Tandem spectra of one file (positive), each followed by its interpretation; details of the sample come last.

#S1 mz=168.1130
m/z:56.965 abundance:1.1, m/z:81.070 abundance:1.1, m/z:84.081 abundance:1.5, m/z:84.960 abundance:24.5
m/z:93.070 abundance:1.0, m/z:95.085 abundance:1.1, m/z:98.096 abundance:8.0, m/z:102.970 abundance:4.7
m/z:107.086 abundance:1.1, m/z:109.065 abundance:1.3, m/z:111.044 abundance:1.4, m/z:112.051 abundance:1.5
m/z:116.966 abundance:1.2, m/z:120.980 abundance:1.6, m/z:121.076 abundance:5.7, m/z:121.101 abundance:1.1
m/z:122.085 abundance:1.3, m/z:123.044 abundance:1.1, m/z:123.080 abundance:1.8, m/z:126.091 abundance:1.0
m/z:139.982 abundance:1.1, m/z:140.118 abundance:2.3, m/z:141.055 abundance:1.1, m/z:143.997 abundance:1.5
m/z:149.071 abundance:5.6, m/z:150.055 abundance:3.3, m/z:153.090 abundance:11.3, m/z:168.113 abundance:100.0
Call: Ion formula probably C8H14N3O+. This scan alone may not settle the call. tR 86 s.

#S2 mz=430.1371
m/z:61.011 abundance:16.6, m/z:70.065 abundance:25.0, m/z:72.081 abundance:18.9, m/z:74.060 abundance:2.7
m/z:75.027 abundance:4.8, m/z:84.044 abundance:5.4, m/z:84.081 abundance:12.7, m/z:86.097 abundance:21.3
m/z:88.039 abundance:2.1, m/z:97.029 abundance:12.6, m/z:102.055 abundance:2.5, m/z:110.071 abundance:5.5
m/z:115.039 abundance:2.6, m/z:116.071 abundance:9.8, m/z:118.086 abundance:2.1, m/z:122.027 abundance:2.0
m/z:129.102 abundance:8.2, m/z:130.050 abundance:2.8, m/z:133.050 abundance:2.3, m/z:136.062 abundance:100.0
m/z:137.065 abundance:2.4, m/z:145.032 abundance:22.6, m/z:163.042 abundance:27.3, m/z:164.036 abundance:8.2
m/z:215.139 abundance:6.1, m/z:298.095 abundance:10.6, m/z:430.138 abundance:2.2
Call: Likely formula C16H23N5O7S ([M+H]+, ion C16H24N5O7S+). (p = 0.87). tR 86 s.
Peak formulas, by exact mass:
  430.138: C16H24N5O7S+ precursor
  215.139: C10H19N2O3+
  163.042: C6H11O3S+
  145.032: C6H9O2S+
  136.062: C5H6N5+
  129.102: C6H13N2O+
  116.071: C5H10NO2+
  110.071: C5H8N3+
  97.029: C5H5O2+
  86.097: C5H12N+
  84.081: C5H10N+
  84.044: C4H6NO+
  75.027: C3H7S+
  72.081: C4H10N+
  70.065: C4H8N+
  61.011: C2H5S+
Possible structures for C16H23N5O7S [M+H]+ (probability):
  20% CSCC1OC(n2cnc3c(NC4OC(CO)C(O)C4O)ncnc32)C(O)C1O (in silico)
  80% none of these

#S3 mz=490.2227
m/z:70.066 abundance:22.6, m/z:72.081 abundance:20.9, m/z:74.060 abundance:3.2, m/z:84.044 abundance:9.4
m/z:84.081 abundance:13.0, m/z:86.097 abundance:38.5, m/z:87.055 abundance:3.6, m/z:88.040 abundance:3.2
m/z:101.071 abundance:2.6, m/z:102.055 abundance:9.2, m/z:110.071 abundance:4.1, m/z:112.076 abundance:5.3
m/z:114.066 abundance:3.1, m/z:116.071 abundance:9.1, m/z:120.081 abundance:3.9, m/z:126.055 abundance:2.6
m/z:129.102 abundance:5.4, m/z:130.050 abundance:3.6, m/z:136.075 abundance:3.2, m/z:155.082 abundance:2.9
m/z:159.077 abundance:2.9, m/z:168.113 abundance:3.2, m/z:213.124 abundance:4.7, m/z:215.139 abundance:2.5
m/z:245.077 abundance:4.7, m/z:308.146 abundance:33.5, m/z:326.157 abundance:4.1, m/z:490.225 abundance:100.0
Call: Low-mass fragments fit 130.050 C5H8NO3+, 129.102 C6H13N2O+, 120.081 C8H10N+, 116.071 C5H10NO2+, 110.071 C5H8N3+, 102.055 C4H8NO2+, 101.071 C4H9N2O+, 88.040 C3H6NO2+, 87.055 C3H7N2O+, 86.097 C5H12N+, 84.081 C5H10N+, 84.044 C4H6NO+, 74.060 C3H8NO+, 72.081 C4H10N+, 70.066 C4H8N+. Commonly read as 86.097 (leucine or isoleucine immonium), 84.081 (lysine or pipecolate immonium), 84.044 (glutamate or glutamine fragment), though other structures fit. No confident formula. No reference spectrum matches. tR 87 s.

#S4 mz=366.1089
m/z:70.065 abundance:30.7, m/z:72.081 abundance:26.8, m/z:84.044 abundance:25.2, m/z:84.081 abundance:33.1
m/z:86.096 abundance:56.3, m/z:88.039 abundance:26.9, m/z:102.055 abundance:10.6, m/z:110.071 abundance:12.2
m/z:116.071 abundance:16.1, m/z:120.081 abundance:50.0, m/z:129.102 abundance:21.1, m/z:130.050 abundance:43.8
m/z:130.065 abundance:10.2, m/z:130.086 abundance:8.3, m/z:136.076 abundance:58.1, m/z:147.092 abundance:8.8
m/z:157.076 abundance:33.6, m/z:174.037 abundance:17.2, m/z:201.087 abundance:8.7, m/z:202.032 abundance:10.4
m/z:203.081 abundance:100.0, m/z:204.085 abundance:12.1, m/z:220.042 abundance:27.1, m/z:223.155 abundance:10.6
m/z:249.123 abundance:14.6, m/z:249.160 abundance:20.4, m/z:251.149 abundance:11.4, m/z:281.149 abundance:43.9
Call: Ion formula probably C16H20N3O5S+. (p = 0.66). tR 87 s.
Peak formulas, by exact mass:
  249.123: C13H17N2O3+
  220.042: C11H10NO2S+
  203.081: C11H11N2O2+
  202.032: C11H8NOS+
  201.087: C8H13N2O4+
  174.037: C10H8NS+
  157.076: C10H9N2+
  147.092: C9H11N2+
  136.076: C8H10NO+
  130.086: C6H12NO2+
  130.065: C9H8N+
  130.050: C5H8NO3+
  129.102: C6H13N2O+
  120.081: C8H10N+
  116.071: C5H10NO2+
  110.071: C5H8N3+
  102.055: C4H8NO2+
  88.039: C3H6NO2+
  86.096: C5H12N+
  84.081: C5H10N+
  84.044: C4H6NO+
  72.081: C4H10N+
  70.065: C4H8N+
Possible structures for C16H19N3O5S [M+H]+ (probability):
  17% CC(=O)NC(CSC(c1c[nH]c2ccccc12)C(N)C(=O)O)C(=O)O (in silico)
  83% none of these

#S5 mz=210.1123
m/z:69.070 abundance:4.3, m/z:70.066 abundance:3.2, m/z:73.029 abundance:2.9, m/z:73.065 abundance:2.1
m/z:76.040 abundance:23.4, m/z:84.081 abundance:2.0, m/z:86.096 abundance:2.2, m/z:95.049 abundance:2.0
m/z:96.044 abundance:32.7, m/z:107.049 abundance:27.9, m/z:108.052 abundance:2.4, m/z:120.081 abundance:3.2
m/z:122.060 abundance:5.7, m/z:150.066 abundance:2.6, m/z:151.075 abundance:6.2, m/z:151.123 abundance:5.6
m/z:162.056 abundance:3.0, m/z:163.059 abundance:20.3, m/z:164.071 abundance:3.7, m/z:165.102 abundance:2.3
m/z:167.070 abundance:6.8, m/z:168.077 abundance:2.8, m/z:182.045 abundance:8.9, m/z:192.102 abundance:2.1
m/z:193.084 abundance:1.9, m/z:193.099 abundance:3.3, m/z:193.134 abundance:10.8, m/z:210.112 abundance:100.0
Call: Likely formula C11H15NO3 ([M+H]+, ion C11H16NO3+). (p = 0.78). tR 88 s.
Peak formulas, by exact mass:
  210.112: C11H16NO3+ precursor
  192.102: C11H14NO2+ (loss of H2O)
  167.070: C9H11O3+ (loss of C2H5N)
  164.071: C9H10NO2+ (loss of C2H6O)
  162.056: C9H8NO2+ (loss of C2H8O)
  151.075: C9H11O2+ (loss of C2H5NO)
  122.060: C7H8NO+ (loss of C4H8O2)
  120.081: C8H10N+ (loss of C3H6O3)
  107.049: C7H7O+
  96.044: C5H6NO+
  95.049: C6H7O+
  86.096: C5H12N+
  84.081: C5H10N+
  76.040: C2H6NO2+
  73.065: C4H9O+
  73.029: C3H5O2+
  70.066: C4H8N+
  69.070: C5H9+

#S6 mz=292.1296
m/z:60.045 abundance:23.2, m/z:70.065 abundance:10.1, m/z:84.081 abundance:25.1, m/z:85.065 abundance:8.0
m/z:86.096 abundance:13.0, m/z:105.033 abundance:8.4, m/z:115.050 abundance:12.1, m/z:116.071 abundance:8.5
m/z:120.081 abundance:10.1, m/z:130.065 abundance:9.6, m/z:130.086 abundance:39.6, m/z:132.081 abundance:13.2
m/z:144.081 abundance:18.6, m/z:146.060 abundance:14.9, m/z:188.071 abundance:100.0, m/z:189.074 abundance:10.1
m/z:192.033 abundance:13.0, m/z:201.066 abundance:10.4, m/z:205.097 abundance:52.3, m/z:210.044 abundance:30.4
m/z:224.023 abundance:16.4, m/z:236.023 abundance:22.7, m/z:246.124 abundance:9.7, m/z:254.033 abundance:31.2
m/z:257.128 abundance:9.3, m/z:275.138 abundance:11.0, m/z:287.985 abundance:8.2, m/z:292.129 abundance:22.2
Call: Ion formula probably C14H18N3O4+. This scan alone may not settle the call. (p = 0.70). tR 88 s.
Peak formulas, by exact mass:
  292.129: C14H18N3O4+ precursor
  246.124: C13H16N3O2+ (loss of CH2O2)
  205.097: C11H13N2O2+ (loss of C3H5NO2)
  201.066: C11H9N2O2+ (loss of C3H9NO2)
  188.071: C11H10NO2+
  146.060: C9H8NO+
  144.081: C10H10N+
  132.081: C9H10N+
  130.086: C6H12NO2+
  130.065: C9H8N+
  120.081: C8H10N+
  116.071: C5H10NO2+
  115.050: C4H7N2O2+
  105.033: C7H5O+
  86.096: C5H12N+
  85.065: C5H9O+
  84.081: C5H10N+
  70.065: C4H8N+
  60.045: C2H6NO+
Possible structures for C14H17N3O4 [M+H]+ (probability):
  46% NC(CO)C(=O)NC(Cc1c[nH]c2ccccc12)C(=O)O
  54% none of these

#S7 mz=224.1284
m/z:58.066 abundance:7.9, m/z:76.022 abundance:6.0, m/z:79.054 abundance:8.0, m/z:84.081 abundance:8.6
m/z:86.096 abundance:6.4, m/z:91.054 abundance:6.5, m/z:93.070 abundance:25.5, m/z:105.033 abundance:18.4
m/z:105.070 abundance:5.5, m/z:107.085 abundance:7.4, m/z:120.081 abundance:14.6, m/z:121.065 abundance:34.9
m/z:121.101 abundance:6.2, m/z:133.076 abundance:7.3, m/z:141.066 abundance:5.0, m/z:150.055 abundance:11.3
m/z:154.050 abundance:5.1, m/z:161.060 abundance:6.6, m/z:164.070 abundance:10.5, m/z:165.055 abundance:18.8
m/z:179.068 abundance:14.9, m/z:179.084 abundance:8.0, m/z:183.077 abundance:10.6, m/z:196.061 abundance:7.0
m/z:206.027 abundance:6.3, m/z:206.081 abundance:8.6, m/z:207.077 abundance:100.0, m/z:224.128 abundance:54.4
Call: Ion formula probably C12H18NO3+. (p = 0.54). tR 89 s.
Peak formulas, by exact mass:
  224.128: C12H18NO3+ precursor
  165.055: C9H9O3+ (loss of C3H9N)
  164.070: C9H10NO2+ (loss of C3H8O)
  161.060: C10H9O2+ (loss of C2H9NO)
  154.050: C7H8NO3+ (loss of C5H10)
  150.055: C8H8NO2+ (loss of C4H10O)
  121.101: C9H13+
  121.065: C8H9O+
  120.081: C8H10N+
  107.085: C8H11+
  105.070: C8H9+
  105.033: C7H5O+
  93.070: C7H9+
  91.054: C7H7+
  86.096: C5H12N+
  84.081: C5H10N+
  79.054: C6H7+
  58.066: C3H8N+

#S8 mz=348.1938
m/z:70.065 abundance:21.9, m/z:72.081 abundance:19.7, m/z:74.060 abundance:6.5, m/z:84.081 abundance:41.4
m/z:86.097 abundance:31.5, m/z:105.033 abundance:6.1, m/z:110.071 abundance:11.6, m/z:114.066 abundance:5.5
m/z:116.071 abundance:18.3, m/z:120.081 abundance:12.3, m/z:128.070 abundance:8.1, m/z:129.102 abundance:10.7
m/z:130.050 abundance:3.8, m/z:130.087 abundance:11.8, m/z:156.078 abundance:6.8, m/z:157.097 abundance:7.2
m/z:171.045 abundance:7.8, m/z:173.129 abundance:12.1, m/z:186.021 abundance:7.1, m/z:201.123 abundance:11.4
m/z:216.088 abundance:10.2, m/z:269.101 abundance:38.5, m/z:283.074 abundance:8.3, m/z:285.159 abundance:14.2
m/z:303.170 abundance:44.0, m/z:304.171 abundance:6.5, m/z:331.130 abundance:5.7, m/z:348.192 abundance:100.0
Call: Low-mass fragments fit 130.087 C6H12NO2+, 130.050 C5H8NO3+, 120.081 C8H10N+, 116.071 C5H10NO2+, 114.066 C4H8N3O+, 86.097 C5H12N+, 84.081 C5H10N+, 74.060 C3H8NO+, 72.081 C4H10N+, 70.065 C4H8N+. Commonly read as 120.081 (phenylalanine immonium), 86.097 (leucine or isoleucine immonium), 84.081 (lysine or pipecolate immonium), though other structures fit. No confident formula. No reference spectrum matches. tR 89 s.

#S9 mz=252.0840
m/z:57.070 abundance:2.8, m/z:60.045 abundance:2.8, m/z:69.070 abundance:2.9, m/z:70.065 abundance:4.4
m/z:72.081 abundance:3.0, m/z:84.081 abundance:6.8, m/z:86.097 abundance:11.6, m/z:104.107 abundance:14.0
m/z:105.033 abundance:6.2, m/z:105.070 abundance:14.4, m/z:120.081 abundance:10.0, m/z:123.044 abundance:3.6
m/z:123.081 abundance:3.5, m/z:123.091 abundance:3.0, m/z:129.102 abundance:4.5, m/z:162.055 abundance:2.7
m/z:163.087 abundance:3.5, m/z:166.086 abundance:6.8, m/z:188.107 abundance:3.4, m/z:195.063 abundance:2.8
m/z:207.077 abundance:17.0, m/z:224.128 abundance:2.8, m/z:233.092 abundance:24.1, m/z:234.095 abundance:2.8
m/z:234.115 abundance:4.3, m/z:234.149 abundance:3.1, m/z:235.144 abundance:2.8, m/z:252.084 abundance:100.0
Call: Ion formula probably C10H15NNaO5+. Another ion of the same compound would help confirm this. tR 90 s.

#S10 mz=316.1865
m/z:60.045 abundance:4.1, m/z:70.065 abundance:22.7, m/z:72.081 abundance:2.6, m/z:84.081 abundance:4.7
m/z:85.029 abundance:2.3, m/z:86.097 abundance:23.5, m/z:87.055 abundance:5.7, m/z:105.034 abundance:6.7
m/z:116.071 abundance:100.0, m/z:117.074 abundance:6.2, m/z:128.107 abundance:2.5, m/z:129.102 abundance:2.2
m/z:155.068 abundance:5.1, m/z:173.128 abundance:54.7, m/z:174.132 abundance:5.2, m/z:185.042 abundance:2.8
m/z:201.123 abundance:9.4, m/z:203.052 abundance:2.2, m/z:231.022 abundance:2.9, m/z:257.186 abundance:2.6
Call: Likely formula C14H25N3O5 ([M+H]+, ion C14H26N3O5+). (p = 0.97). tR 90 s.
Peak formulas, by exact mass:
  201.123: C9H17N2O3+
  173.128: C8H17N2O2+
  116.071: C5H10NO2+
  105.034: C7H5O+
  87.055: C3H7N2O+
  86.097: C5H12N+
  84.081: C5H10N+
  70.065: C4H8N+
  60.045: C2H6NO+
Possible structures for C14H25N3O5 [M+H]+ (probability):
  22% Ser-Ile-Pro, CCC(C)C(NC(=O)C(N)CO)C(=O)N1CCCC1C(=O)O
  17% Ser-Leu-Pro, CC(C)CC(NC(=O)C(N)CO)C(=O)N1CCCC1C(=O)O
  61% none of these

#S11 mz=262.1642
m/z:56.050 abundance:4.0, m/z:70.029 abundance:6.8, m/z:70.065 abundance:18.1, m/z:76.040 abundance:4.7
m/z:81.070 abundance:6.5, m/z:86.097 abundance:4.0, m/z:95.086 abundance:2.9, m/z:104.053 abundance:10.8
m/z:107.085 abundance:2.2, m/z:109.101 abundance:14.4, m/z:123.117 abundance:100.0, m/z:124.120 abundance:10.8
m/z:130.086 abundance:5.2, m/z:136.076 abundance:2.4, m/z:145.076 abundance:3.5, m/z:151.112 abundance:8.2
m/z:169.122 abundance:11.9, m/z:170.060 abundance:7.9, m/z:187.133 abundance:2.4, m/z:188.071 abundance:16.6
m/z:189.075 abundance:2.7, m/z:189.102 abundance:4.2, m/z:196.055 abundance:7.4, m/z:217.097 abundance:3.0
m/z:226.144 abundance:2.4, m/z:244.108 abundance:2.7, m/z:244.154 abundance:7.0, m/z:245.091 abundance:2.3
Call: Likely formula C12H23NO5 ([M+H]+, ion C12H24NO5+). (p = 0.74). tR 91 s.
Peak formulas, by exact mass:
  244.154: C12H22NO4+ (loss of H2O)
  169.122: C10H17O2+ (loss of C2H7NO3)
  151.112: C10H15O+
  130.086: C6H12NO2+
  123.117: C9H15+
  109.101: C8H13+
  81.070: C6H9+
  76.040: C2H6NO2+
  70.065: C4H8N+
  70.029: C3H4NO+
  56.050: C3H6N+

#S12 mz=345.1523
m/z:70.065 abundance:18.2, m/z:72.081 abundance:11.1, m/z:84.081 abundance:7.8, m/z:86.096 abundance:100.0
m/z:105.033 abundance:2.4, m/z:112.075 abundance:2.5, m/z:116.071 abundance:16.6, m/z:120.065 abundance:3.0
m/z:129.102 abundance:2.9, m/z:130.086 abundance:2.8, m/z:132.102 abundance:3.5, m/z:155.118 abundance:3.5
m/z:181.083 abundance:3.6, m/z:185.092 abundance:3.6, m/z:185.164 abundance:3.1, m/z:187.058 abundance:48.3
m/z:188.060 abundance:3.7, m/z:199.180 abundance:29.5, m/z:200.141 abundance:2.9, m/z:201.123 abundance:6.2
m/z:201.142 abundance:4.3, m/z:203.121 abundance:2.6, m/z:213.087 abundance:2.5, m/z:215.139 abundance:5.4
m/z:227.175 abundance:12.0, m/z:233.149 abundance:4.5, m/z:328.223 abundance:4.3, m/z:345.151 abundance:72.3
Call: Low-mass fragments fit 116.071 C5H10NO2+, 86.096 C5H12N+, 84.081 C5H10N+, 72.081 C4H10N+, 70.065 C4H8N+. Commonly read as 86.096 (leucine or isoleucine immonium), 70.065 (proline immonium), though other structures fit. No confident formula. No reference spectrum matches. tR 91 s.

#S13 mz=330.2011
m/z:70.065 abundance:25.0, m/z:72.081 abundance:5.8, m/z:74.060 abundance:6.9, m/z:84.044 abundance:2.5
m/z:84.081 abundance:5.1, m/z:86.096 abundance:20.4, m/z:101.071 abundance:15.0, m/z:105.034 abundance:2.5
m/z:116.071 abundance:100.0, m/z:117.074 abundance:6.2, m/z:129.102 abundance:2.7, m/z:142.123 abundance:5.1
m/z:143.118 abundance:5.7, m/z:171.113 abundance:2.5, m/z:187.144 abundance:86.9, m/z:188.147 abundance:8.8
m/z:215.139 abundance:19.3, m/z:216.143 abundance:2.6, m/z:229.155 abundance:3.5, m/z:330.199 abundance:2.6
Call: Likely formula C15H27N3O5 ([M+H]+, ion C15H28N3O5+). Class: Carboxylic acids and derivatives. (p = 1.00). tR 91 s.
Peak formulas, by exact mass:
  330.199: C15H28N3O5+ precursor
  215.139: C10H19N2O3+
  187.144: C9H19N2O2+
  143.118: C7H15N2O+
  142.123: C8H16NO+
  116.071: C5H10NO2+
  101.071: C4H9N2O+
  86.096: C5H12N+
  84.081: C5H10N+
  74.060: C3H8NO+
  72.081: C4H10N+
  70.065: C4H8N+
Possible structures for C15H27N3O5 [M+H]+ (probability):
  17% Thr-Ile-Pro, CCC(C)C(NC(=O)C(N)C(C)O)C(=O)N1CCCC1C(=O)O
  9% Thr-Leu-Pro, CC(C)CC(NC(=O)C(N)C(C)O)C(=O)N1CCCC1C(=O)O
  74% none of these

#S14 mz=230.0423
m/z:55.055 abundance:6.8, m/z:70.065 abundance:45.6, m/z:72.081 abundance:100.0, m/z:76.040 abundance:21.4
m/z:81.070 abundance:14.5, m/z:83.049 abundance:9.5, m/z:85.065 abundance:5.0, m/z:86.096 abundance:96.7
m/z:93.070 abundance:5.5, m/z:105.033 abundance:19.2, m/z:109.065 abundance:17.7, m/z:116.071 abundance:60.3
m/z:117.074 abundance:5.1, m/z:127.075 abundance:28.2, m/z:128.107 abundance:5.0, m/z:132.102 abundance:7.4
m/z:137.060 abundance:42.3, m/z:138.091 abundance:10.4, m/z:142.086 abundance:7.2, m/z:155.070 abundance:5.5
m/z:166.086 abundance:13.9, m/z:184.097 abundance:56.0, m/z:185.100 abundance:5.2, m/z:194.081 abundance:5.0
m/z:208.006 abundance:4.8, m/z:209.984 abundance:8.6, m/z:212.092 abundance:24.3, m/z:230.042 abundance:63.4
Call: Ion formula probably C10H9NNaO4+. Another ion of the same compound would help confirm this. Much of the strong signal is not assigned to this ion. tR 92 s.

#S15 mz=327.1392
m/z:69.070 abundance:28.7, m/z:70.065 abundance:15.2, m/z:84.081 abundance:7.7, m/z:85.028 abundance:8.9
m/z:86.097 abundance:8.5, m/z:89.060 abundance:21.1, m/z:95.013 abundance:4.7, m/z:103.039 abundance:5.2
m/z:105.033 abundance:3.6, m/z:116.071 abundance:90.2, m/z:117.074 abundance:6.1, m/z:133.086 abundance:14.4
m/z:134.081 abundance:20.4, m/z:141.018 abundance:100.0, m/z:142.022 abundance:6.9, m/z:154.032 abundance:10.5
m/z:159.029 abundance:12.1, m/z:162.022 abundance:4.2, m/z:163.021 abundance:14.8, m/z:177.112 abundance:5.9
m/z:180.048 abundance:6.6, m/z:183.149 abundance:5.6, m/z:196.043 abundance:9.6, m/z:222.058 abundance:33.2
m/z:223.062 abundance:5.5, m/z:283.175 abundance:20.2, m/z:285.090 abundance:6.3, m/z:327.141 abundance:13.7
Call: Low-mass fragments fit 134.081 C5H12NO3+, 116.071 C5H10NO2+, 103.039 C4H7O3+, 89.060 C4H9O2+, 86.097 C5H12N+, 85.028 C4H5O2+, 84.081 C5H10N+, 70.065 C4H8N+, 69.070 C5H9+. Commonly read as 89.060 (polyethylene glycol unit), 70.065 (proline immonium), though other structures fit. No confident formula. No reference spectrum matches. tR 94 s.

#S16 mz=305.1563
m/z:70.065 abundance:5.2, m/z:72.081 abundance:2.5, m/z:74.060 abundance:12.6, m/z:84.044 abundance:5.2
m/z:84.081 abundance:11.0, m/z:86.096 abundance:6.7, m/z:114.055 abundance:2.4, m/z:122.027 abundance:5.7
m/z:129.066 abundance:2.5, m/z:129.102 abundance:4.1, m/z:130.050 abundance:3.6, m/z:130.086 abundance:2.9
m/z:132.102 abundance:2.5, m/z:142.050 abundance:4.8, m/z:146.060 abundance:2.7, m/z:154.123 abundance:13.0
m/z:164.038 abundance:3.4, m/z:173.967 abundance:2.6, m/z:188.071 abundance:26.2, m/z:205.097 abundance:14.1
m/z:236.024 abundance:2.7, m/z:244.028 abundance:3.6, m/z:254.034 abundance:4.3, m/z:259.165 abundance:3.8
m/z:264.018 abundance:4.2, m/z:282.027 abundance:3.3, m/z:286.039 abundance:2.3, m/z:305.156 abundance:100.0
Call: Low-mass fragments fit 129.066 C5H9N2O2+, 86.096 C5H12N+, 84.081 C5H10N+, 84.044 C4H6NO+, 74.060 C3H8NO+, 72.081 C4H10N+, 70.065 C4H8N+. Commonly read as 86.096 (leucine or isoleucine immonium), 84.081 (lysine or pipecolate immonium), 84.044 (glutamate or glutamine fragment), though other structures fit. No confident formula. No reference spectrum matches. tR 95 s.

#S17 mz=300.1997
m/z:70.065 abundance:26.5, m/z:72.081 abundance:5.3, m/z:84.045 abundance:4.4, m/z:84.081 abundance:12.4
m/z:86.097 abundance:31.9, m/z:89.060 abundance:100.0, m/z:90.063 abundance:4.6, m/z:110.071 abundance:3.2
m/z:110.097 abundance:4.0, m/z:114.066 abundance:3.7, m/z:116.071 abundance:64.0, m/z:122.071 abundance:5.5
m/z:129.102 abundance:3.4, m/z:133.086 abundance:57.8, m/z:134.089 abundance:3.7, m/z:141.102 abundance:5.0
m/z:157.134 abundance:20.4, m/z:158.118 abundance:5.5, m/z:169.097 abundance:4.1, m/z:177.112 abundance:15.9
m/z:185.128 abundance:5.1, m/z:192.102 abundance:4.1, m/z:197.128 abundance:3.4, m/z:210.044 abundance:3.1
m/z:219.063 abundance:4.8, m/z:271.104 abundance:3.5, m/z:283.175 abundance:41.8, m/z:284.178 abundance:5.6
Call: Neutral losses: NH3 to 283.175. Low-mass fragments fit 158.118 C8H16NO2+, 116.071 C5H10NO2+, 89.060 C4H9O2+, 86.097 C5H12N+, 84.081 C5H10N+, 72.081 C4H10N+, 70.065 C4H8N+. Commonly read as 89.060 (polyethylene glycol unit), 86.097 (leucine or isoleucine immonium), 70.065 (proline immonium), though other structures fit. No confident formula. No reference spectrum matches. tR 96 s.

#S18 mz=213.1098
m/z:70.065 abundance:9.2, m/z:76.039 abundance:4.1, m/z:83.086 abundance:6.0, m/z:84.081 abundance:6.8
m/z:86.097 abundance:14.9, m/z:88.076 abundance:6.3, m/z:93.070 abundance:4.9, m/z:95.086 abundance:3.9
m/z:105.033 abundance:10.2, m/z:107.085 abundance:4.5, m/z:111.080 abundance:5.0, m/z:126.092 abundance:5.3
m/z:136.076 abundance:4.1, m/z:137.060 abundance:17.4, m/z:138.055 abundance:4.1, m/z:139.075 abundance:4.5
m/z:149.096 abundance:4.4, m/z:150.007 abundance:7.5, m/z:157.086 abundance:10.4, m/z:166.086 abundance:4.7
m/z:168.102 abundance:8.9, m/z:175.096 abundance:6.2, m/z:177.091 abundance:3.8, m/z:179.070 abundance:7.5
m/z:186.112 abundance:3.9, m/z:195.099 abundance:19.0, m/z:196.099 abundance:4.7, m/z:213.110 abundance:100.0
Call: Neutral losses: H2O to 195.099. Low-mass fragments fit 157.086 C8H13O3+, 88.076 C4H10NO+, 84.081 C5H10N+, 83.086 C6H11+, 76.039 C2H6NO2+, 70.065 C4H8N+. Commonly read as 84.081 (lysine or pipecolate immonium), 70.065 (proline immonium), though other structures fit. No confident formula. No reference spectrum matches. tR 96 s.

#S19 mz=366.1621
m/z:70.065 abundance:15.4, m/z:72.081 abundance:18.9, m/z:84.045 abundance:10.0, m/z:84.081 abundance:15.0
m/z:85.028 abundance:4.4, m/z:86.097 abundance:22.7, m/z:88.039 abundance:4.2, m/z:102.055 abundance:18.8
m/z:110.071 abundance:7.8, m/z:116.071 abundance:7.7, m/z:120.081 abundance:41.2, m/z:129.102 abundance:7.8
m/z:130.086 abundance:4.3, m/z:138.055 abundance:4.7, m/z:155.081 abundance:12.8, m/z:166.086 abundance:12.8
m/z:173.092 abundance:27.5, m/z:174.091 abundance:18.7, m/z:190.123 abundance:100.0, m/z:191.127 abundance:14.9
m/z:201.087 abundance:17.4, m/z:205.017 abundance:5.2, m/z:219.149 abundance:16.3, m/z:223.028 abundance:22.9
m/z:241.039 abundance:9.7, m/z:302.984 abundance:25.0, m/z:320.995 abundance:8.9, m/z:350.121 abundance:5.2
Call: Low-mass fragments fit 120.081 C8H10N+, 116.071 C5H10NO2+, 102.055 C4H8NO2+, 86.097 C5H12N+, 84.081 C5H10N+, 84.045 C4H6NO+, 72.081 C4H10N+, 70.065 C4H8N+. Commonly read as 120.081 (phenylalanine immonium), 86.097 (leucine or isoleucine immonium), 70.065 (proline immonium), though other structures fit. No confident formula. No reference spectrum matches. tR 97 s.

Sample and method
Species: Mus musculus
Acquired on: Q Exactive
Preparation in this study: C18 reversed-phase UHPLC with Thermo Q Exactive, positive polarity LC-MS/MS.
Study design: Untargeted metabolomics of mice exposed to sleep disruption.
Strain: C57BL/6N
Treatment: sleep disruption (group not specified)
Method: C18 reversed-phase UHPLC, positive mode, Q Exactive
Project: ONR MouseStudy
